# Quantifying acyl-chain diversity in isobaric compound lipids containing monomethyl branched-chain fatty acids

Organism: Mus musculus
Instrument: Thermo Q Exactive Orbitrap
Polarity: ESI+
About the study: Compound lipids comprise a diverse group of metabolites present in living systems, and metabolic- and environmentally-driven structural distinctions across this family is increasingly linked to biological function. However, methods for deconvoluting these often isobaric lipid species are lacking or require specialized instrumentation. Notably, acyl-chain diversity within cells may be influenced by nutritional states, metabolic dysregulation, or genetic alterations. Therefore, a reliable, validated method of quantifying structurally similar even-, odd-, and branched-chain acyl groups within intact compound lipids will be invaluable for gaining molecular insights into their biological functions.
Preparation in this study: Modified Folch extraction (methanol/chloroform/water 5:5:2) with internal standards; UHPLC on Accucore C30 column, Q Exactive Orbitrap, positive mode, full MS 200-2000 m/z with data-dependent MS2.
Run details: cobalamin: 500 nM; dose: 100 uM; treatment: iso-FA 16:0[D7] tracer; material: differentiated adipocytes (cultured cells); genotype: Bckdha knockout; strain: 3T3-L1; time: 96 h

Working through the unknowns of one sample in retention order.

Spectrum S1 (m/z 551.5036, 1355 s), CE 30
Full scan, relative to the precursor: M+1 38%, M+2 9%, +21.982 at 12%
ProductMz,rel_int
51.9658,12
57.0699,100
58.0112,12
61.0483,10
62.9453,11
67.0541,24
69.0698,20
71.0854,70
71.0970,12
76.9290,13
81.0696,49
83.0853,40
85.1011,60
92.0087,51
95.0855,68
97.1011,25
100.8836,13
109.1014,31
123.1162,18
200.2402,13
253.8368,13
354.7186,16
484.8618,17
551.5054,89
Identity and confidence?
Best ion formula, uncertain: C35H67O4+.

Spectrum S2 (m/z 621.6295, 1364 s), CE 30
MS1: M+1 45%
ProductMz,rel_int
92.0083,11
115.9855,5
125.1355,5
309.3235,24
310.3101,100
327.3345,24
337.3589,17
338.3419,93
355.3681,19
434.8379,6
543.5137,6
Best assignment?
Candidate ion formulas, none certain: C40H81N2O2+ (47% of fragment height). Top candidate: [M+H]+ of C40H80N2O2.

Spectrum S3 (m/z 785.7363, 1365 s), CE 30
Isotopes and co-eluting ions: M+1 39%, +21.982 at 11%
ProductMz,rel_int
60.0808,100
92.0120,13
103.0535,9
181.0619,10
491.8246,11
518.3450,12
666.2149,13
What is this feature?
By mass alone: 103.0535 C8H7+, 60.0808 C3H10N+.

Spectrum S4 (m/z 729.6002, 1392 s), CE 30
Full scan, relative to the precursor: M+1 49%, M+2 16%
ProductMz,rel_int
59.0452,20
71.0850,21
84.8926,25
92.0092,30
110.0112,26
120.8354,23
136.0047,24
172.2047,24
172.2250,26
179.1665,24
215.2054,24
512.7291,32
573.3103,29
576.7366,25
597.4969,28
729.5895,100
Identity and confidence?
Best ion formula, uncertain: C44H82NaO6+. This scan alone may not settle the call. Some main peaks are unassigned, so the spectrum may be mixed.

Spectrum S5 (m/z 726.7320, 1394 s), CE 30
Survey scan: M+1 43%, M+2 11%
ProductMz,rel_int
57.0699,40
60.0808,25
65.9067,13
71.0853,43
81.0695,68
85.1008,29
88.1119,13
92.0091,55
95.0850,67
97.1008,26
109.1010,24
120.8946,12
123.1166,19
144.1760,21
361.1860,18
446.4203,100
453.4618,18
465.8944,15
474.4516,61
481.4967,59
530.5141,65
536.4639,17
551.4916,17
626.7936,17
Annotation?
Assigned ions: 446.4203 C26H56NO4+, 81.0695 C6H9+. Best ion formula, uncertain: C46H96NO4+.

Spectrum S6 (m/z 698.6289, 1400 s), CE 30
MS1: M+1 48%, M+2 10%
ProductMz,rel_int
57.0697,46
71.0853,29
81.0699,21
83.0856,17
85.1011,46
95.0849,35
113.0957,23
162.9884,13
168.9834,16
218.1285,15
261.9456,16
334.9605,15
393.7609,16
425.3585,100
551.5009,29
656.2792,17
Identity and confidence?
Fragment formulas: 551.5009 C35H67O4+, 113.0957 C7H13O+, 95.0849 C7H11+, 85.1011 C6H13+, 71.0853 C5H11+, 57.0697 C4H9+. Composition C42H84NO6+; not identified further. Class: Glycerolipids.

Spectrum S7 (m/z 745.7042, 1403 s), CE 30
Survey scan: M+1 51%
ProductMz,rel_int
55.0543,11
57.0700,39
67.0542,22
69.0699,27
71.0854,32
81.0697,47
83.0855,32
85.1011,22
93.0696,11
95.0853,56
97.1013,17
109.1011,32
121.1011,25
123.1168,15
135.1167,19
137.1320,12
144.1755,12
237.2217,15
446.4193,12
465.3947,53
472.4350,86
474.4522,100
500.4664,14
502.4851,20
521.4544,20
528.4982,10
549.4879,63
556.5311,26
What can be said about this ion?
By mass alone: 95.0853 C7H11+, 81.0697 C6H9+, 57.0700 C4H9+.

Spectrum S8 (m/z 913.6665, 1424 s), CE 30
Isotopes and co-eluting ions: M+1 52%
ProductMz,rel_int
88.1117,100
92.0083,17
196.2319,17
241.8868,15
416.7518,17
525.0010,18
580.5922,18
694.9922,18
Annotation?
Composition C57H94KO6+; not identified further. This ion alone may not settle the call. Some main peaks are unassigned, so the spectrum may be mixed.

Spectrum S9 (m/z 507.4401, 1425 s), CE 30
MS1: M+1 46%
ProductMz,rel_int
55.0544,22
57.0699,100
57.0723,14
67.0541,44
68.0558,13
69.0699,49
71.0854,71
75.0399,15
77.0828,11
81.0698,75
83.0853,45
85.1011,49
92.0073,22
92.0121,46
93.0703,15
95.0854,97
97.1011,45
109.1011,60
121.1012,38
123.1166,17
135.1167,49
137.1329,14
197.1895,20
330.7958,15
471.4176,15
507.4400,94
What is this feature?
Best ion formula, uncertain: C32H59O4+. Possibly formed in the source.

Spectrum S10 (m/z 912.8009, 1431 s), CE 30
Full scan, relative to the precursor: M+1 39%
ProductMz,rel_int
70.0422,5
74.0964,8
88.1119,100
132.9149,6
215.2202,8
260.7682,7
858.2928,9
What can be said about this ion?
Best ion formula, uncertain: C58H106NO6+.

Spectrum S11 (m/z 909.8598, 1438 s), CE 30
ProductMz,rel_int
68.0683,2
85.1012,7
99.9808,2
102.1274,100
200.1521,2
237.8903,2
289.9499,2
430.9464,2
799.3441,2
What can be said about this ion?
By mass alone: 102.1274 C6H16N+, 85.1012 C6H13+.

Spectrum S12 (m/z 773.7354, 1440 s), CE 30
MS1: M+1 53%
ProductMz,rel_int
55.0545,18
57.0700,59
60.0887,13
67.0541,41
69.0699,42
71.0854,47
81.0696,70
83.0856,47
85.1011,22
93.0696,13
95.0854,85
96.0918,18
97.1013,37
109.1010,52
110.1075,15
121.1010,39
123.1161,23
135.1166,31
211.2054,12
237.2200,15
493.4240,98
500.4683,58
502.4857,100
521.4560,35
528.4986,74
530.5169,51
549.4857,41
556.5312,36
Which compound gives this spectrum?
By mass alone: 95.0854 C7H11+, 81.0696 C6H9+, 57.0700 C4H9+.

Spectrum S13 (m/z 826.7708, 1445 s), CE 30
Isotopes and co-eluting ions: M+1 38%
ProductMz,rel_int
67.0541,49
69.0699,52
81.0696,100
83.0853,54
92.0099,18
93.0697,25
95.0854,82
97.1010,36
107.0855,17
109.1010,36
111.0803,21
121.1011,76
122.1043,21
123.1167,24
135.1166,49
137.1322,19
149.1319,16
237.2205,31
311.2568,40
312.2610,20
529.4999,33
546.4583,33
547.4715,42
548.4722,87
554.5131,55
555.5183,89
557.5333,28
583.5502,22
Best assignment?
By mass alone: 121.1011 C9H13+, 95.0854 C7H11+, 81.0696 C6H9+.

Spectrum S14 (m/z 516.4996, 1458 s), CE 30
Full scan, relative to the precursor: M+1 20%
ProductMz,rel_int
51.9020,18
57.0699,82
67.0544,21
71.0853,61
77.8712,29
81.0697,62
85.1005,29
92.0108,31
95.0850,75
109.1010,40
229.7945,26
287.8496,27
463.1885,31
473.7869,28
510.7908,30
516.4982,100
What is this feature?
Candidate ion formulas, none certain: C31H66NO4+ (60% of fragment height). If C31H66NO4+: fragments: 109.1010 C8H13+, 95.0850 C7H11+, 85.1005 C6H13+, 81.0697 C6H9+, 71.0853 C5H11+, 57.0699 C4H9+.

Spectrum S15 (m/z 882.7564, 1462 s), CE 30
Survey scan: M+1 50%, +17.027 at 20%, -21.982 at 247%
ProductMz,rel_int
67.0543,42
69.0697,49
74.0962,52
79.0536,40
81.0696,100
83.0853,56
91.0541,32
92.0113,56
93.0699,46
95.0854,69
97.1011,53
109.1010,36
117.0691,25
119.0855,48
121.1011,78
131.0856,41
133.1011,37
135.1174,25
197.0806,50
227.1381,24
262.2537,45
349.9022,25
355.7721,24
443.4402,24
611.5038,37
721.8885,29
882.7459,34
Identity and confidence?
Composition C56H100NO6+; not identified further. Class: Glycerolipids. This scan alone may not settle the call.

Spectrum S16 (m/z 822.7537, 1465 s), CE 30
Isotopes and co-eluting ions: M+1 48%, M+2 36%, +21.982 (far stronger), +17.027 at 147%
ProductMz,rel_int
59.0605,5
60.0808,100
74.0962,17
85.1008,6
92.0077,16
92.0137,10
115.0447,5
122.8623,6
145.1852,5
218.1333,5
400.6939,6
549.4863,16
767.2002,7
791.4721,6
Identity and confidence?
Composition C51H100NO6+; not identified further. Class: Glycerolipids. This scan alone may not settle the call.

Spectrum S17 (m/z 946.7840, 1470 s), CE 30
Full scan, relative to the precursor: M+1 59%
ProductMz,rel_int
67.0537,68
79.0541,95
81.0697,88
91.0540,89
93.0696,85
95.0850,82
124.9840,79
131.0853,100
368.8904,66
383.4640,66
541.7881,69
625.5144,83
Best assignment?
Best ion formula, uncertain: C61H104NO6+.

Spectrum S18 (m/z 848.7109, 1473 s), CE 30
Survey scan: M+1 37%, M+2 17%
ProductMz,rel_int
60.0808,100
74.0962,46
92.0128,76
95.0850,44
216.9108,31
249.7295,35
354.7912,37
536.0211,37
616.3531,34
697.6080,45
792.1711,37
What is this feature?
Best ion formula, uncertain: C50H99KNO6+. This ion alone may not settle the call.

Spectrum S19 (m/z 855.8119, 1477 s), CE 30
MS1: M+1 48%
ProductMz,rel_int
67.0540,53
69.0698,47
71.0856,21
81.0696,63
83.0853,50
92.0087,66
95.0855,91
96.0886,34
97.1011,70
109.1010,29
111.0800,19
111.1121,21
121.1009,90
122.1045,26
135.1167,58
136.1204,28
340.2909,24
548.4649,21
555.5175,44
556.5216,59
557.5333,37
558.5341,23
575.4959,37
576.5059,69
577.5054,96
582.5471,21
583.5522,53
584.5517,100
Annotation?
By mass alone: 121.1009 C9H13+, 97.1011 C7H13+, 95.0855 C7H11+.
